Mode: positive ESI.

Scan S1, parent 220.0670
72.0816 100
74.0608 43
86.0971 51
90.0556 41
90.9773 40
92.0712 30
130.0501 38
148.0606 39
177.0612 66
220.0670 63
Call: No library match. No confident formula. Neutral losses: HNCO to 177.0612. Elutes at 8.8 min.

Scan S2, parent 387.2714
70.0659 6 C4H8N+
86.0971 5 C5H12N+
118.0866 100 C5H12NO2+
119.0901 5
140.0683 4
187.1080 4 C8H15N2O3+
211.1441 5 C11H19N2O2+ (loss of C6H16N4O2)
270.1925 72 C12H24N5O2+ (loss of C5H11NO2)
271.1958 11
Call: Tentative composition C17H35N6O4+. Elutes at 8.8 min.

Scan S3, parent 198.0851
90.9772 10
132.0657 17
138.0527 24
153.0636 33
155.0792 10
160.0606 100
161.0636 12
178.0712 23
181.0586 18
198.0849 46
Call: Ion formula C6H13N3NaO3+; adduct and structure open. This scan alone may not settle the call. Elutes at 8.9 min.

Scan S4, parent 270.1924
70.0659 27 C4H8N+
135.0030 11
166.0977 16 C8H12N3O+ (loss of C4H12N2O)
183.1494 10 C10H19N2O+ (loss of C2H5N3O)
210.1855 8
211.1443 99 C11H19N2O2+ (loss of CH5N3)
212.1477 11
229.1296 12
253.1659 22 C12H21N4O2+ (loss of NH3)
270.1925 100 C12H24N5O2+ (precursor)
Call: Ion C12H24N5O2+, likely [M+H]+ of C12H23N5O2; structure open. Elutes at 8.9 min.
Possible structures for C12H23N5O2 [M+H]+ (probability): cyclo(L-Leu-Arg), CC(C)CC1NC(=O)C(CCCNC(=N)N)NC1=O, p=21%; not listed, p=79%

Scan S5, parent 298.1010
151.0480 88 C5H8N2NaO2+ (loss of C5H9NO4)
152.0320 88 C5H7NNaO3+ (loss of C5H10N2O3)
169.0585 100 C5H10N2NaO3+ (loss of C5H7NO3)
207.0439 47
211.0150 83
253.0793 32
263.0640 19
280.0905 24 C10H15N3NaO5+ (loss of H2O)
281.0746 26 C10H14N2NaO6+ (loss of NH3)
298.1011 41 C10H17N3NaO6+ (precursor)
Call: [M+Na]+ of C10H17N3O6, probably gamma-Glutamylglutamine, NC(=O)CCC(NC(=O)CCC(N)C(=O)O)C(=O)O. Likely class: Carboxylic acids and derivatives. Elutes at 8.9 min.
Possible structures for C10H17N3O6 [M+Na]+ (probability): gamma-Glutamylglutamine, NC(=O)CCC(NC(=O)CCC(N)C(=O)O)C(=O)O, p=78%; not listed, p=22%

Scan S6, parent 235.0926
60.0453 39 C2H6NO+ (loss of C6H9NO5)
84.0451 30 C4H6NO+ (loss of C4H9NO5)
88.0399 14 C3H6NO2+ (loss of C5H9NO4)
106.0503 100 C3H8NO3+ (loss of C5H7NO3)
116.0822 8
118.0866 33 C5H12NO2+ (loss of C3H3NO4)
118.0977 8
130.0501 31 C5H8NO3+ (loss of C3H7NO3)
172.0605 15 C7H10NO4+ (loss of CH5NO2)
218.0660 9 C8H12NO6+ (loss of NH3)
Call: Tentatively NC(CCC(=O)NC(CO)C(=O)O)C(=O)O or a related isomer (C8H14N2O6, [M+H]+). Elutes at 9.0 min.
Possible structures for C8H14N2O6 [M+H]+ (probability): NC(CCC(=O)NC(CO)C(=O)O)C(=O)O, p=35%; not listed, p=65%

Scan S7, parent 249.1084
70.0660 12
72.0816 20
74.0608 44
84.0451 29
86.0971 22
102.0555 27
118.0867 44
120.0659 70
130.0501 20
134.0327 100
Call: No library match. No confident formula. Neutral losses: C5H7NO3 to 120.0659. Low-mass fragments fit 130.0501 C5H8NO3+, 120.0659 C4H10NO3+, 118.0867 C5H12NO2+, 102.0555 C4H8NO2+, 86.0971 C5H12N+, 84.0451 C4H6NO+. Elutes at 9.0 min.

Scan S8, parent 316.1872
70.0659 83 C4H8N+
72.0816 51 C4H10N+
86.0971 91 C5H12N+
90.9773 27
116.0710 100 C5H10NO2+
133.0609 26 C4H9N2O3+ (loss of C10H17NO2)
157.1336 49 C8H17N2O+ (loss of C6H9NO4)
173.1287 43 C8H17N2O2+ (loss of C6H9NO3)
188.0353 43
203.1025 42 C8H15N2O4+ (loss of C6H11NO)
Call: Ion C14H26N3O5+, likely [M+H]+ of C14H25N3O5; structure open. This scan alone may not settle the call. Elutes at 9.0 min.

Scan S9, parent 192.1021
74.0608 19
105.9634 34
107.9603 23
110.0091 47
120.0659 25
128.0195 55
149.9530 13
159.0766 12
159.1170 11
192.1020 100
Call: Tentative composition C11H14NO2+. This scan alone may not settle the call. Some main peaks are unassigned, so the spectrum may be mixed. Elutes at 9.0 min.

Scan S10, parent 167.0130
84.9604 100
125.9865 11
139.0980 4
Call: Likely inorganic or metal-containing ion. Elutes at 9.1 min.

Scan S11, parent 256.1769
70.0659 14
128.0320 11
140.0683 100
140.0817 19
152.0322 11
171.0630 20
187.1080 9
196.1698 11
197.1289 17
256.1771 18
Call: Tentative composition C11H22N5O2+. This spectrum alone may not be enough to confirm it. Elutes at 9.2 min.

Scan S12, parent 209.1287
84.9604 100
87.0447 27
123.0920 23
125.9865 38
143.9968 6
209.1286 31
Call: Tentative composition C11H17N2O2+. This spectrum alone may not be enough to confirm it. Some main peaks are unassigned, so the spectrum may be mixed. Elutes at 9.2 min.

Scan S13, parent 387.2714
70.0659 19 C4H8N+
72.0816 6 C4H10N+
86.0971 6 C5H12N+
118.0866 100 C5H12NO2+
119.0903 5
187.1079 19 C8H15N2O3+
211.1436 5
270.1580 5
270.1924 80 C12H24N5O2+ (loss of C5H11NO2)
271.1957 11
Call: Tentative composition C17H35N6O4+. Elutes at 9.2 min.

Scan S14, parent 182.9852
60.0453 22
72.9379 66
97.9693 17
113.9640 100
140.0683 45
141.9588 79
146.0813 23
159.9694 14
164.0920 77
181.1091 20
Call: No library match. No confident formula. Elutes at 9.3 min.

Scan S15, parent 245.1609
60.0817 49 C3H10N+ (loss of C7H11N3O3)
70.0659 38 C4H8N+ (loss of C6H13N3O3)
72.0816 67 C4H10N+ (loss of C6H11N3O3)
84.0815 44 C5H10N+ (loss of C5H11N3O3)
86.0971 37 C5H12N+ (loss of C5H9N3O3)
130.0500 32 C5H8NO3+ (loss of C5H13N3)
147.0765 82 C5H11N2O3+ (loss of C5H10N2)
158.0812 38 C7H12NO3+ (loss of C3H9N3)
243.1342 38
245.1609 100 C10H21N4O3+ (precursor)
Call: Ion C10H21N4O3+, likely [M+H]+ of C10H20N4O3; structure open. This scan alone may not settle the call. Elutes at 9.3 min.

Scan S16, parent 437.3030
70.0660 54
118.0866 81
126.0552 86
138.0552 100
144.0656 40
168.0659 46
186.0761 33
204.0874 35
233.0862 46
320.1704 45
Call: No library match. No confident formula. Low-mass fragments fit 168.0659 C8H10NO3+, 144.0656 C6H10NO3+, 138.0552 C7H8NO2+, 126.0552 C6H8NO2+, 118.0866 C5H12NO2+. Elutes at 9.4 min.

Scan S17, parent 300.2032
70.0659 23 C4H8N+
99.0922 100 C5H11N2+
114.0918 29 C6H12NO+ (loss of C7H14N4O2)
142.0864 20 C7H12NO2+ (loss of C6H14N4O)
142.0978 16 C6H12N3O+ (loss of C7H14N2O2)
144.1133 17 C6H14N3O+ (loss of C7H12N2O2)
233.0873 27
240.1712 27 C12H22N3O2+ (loss of CH4N2O)
282.1926 65 C13H24N5O2+ (loss of H2O)
300.2025 20 C13H26N5O3+ (precursor)
Call: Ion C13H26N5O3+, likely [M+H]+ of C13H25N5O3; structure open. Elutes at 9.4 min.
Possible structures for C13H25N5O3 [M+H]+ (probability): CC(=O)NC(C(=O)NC(C=O)CCCNC(=N)N)C(C)C (in silico), p=15%; not listed, p=85%

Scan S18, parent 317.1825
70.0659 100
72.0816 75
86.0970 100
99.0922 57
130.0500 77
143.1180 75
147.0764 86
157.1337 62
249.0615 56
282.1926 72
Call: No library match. No confident formula. Low-mass fragments fit 157.1337 C8H17N2O+, 143.1180 C7H15N2O+, 130.0500 C5H8NO3+, 99.0922 C5H11N2+, 86.0970 C5H12N+. Elutes at 9.4 min.

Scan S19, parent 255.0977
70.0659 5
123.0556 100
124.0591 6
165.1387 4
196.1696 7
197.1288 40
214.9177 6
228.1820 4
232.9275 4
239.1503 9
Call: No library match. No confident formula. Neutral losses: C5H8O4 to 123.0556. Low-mass fragments fit 123.0556 C6H7N2O+. Elutes at 9.4 min.

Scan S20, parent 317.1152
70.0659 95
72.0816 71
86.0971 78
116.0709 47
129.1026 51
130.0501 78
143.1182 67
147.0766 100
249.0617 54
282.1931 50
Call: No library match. No confident formula. Low-mass fragments fit 147.0766 C5H11N2O3+, 143.1182 C7H15N2O+, 130.0501 C5H8NO3+, 129.1026 C6H13N2O+, 116.0709 C5H10NO2+, 86.0971 C5H12N+. Elutes at 9.5 min.

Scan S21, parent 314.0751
70.0659 100 C4H8N+
72.0816 34 C4H10N+
86.0972 33 C5H12N+
116.0709 32 C5H10NO2+ (loss of C5H7KN2O4)
130.0654 32 C9H8N+ (loss of CH9KN2O6)
201.0908 34
213.1234 48
230.8901 43
248.9005 36
298.1555 47
Call: Ion C10H17KN3O6+, likely [M+K]+ of C10H17N3O6; structure open. This ion alone may not settle the call. Elutes at 9.5 min.

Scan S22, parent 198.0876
106.9924 16
110.0717 100 C5H8N3+ (loss of C3H4O3)
113.9641 38
152.0820 60 C7H10N3O+ (loss of CH2O2)
156.0770 65 C6H10N3O2+ (loss of C2H2O)
158.0029 15
160.0606 77
178.0713 22
180.0770 13 C8H10N3O2+ (loss of H2O)
198.0878 28 C8H12N3O3+ (precursor)
Call: Tentatively N-Acetylhistidine, CC(=O)NC(Cc1cnc[nH]1)C(=O)O or a related isomer (C8H11N3O3, [M+H]+). Likely class: Carboxylic acids and derivatives. Elutes at 9.6 min.
Possible structures for C8H11N3O3 [M+H]+ (probability): N-Acetylhistidine, CC(=O)NC(Cc1cnc[nH]1)C(=O)O, p=29%; not listed, p=71%

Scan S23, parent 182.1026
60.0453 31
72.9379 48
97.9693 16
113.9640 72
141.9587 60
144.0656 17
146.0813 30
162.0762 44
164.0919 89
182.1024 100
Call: Ion C6H16NO5+, likely [M+H]+ of C6H15NO5; structure open. Elutes at 9.6 min.

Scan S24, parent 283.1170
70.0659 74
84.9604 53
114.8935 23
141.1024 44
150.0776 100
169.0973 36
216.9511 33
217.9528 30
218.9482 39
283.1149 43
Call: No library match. No confident formula. Low-mass fragments fit 150.0776 C6H8N5+, 141.1024 C7H13N2O+. Elutes at 9.6 min.

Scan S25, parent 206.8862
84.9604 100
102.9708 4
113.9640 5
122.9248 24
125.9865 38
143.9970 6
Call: Likely inorganic or metal-containing ion. Elutes at 9.7 min.

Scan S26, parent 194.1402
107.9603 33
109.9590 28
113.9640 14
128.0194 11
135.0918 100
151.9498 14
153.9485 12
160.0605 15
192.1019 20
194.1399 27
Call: Tentative composition C9H16N5+. This spectrum alone may not be enough to confirm it. Some main peaks are unassigned, so the spectrum may be mixed. Elutes at 9.7 min.

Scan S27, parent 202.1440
55.0552 46 C4H7+ (loss of C6H13NO3)
70.0659 100 C4H8N+ (loss of C6H12O3)
71.0499 95 C4H7O+ (loss of C6H13NO2)
72.0816 83 C4H10N+ (loss of C6H10O3)
84.0815 91 C5H10N+ (loss of C5H10O3)
84.9604 60
100.0762 64 C5H10NO+ (loss of C5H10O2)
111.0444 49 C6H7O2+ (loss of C4H13NO)
114.0917 50 C6H12NO+ (loss of C4H8O2)
143.1181 65
Call: Ion C10H20NO3+, likely [M+H]+ of C10H19NO3; structure open. Elutes at 9.8 min.

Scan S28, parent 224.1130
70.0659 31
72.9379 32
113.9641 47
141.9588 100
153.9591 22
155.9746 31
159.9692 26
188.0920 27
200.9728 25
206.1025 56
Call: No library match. No confident formula. Neutral losses: H2O to 206.1025, 2 H2O to 188.0920. Elutes at 9.8 min.

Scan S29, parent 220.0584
60.0453 50 C2H6NO+ (loss of C4H9KO4)
84.0450 54 C4H6NO+ (loss of C2H9KO4)
84.0815 41 C5H10N+ (loss of CH5KO5)
90.0555 100 C3H8NO2+ (loss of C3H7KO3)
130.0501 88 C5H8NO3+ (loss of CH7KO2)
136.9312 52
147.0765 50
154.9421 45
156.0656 48
162.0762 39 C6H12NO4+ (loss of H3KO)
Call: Ion C6H15KNO5+, likely [M+K]+ of C6H15NO5; structure open. This ion alone may not settle the call. Elutes at 9.8 min.

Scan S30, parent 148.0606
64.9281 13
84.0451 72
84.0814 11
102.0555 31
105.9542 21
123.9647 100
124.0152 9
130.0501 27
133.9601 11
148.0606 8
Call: [M+H]+ of C5H9NO4: glutamic acid, NC(CCC(=O)O)C(=O)O. Some main peaks are unassigned, so the spectrum may be mixed. Elutes at 9.9 min.

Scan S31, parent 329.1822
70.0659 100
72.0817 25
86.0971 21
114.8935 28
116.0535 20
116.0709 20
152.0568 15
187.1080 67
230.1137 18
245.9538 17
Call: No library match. No confident formula. Low-mass fragments fit 116.0709 C5H10NO2+, 86.0971 C5H12N+. Elutes at 9.9 min.

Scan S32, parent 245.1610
60.0817 29 C3H10N+ (loss of C7H11N3O3)
70.0659 37 C4H8N+ (loss of C6H13N3O3)
84.0815 28 C5H10N+ (loss of C5H11N3O3)
116.0710 16 C5H10NO2+ (loss of C5H11N3O)
129.1024 22 C6H13N2O+ (loss of C4H8N2O2)
147.1130 16 C6H15N2O2+ (loss of C4H6N2O)
158.0813 32 C7H12NO3+ (loss of C3H9N3)
209.0925 16
226.1633 17
245.1609 100 C10H21N4O3+ (precursor)
Call: Ion C10H21N4O3+, likely [M+H]+ of C10H20N4O3; structure open. Elutes at 9.9 min.

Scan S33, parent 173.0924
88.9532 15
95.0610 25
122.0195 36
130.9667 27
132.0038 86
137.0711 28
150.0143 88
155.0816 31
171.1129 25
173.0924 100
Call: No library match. No confident formula. Neutral losses: H2O to 155.0816, 2 H2O to 137.0711. Low-mass fragments fit 155.0816 C7H11N2O2+, 95.0610 C5H7N2+. Elutes at 9.9 min.

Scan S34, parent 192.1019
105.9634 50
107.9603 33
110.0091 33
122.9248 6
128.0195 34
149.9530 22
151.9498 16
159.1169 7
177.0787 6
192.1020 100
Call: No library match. No confident formula. Elutes at 10.1 min.

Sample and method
Organism: Streptomyces nojiriensis
MS platform: Q Exactive HF
Material: culture extract
Strain: JCM 3382
Genome: CP071139
Genotype: wild type
Data set: LC-MS/MS analaysis of Streptomyces nojiriensis JCM 3382 for secondary metabolite screening
Keywords: Streptomyces nojiriensis JCM 3382, antibiotics, nojirimycin, biosynthetic gene cluster, secondary metabolism, comparative genomics
Accession: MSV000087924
